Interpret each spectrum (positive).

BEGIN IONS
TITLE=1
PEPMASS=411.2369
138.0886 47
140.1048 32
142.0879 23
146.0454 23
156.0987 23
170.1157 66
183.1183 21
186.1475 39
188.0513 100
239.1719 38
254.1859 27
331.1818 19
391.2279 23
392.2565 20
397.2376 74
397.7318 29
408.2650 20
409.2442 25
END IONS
Ion formula probably C22H35O7+. Another ion of the same compound would help confirm this. Much of the strong signal is not assigned to this ion. Eluted at 3.7 min.

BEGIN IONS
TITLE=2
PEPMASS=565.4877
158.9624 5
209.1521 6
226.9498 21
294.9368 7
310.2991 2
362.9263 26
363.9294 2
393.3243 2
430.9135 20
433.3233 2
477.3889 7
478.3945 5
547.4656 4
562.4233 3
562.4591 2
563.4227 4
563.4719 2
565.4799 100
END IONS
Ion formula probably C35H65O5+. A better scan would help confirm this. Eluted at 12.0 min.

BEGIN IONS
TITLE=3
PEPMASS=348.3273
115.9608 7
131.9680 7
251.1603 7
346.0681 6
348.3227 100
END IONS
Ion formula probably C21H43NNaO+. Another ion of the same compound would help confirm this. Eluted at 9.9 min.

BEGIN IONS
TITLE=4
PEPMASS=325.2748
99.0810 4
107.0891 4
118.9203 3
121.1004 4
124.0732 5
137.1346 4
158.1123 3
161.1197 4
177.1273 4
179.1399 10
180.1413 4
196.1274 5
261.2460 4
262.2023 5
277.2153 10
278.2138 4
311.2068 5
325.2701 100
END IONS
Ion formula probably C20H37O3+. Eluted at 8.2 min.

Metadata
Source: Cyanobacteria
Mass spectrometer: maXis
Preparation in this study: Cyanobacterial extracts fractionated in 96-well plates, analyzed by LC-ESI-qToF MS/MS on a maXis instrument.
Method: LC-ESI-qToF MS/MS, maXis
Dataset: Cyanobacteria
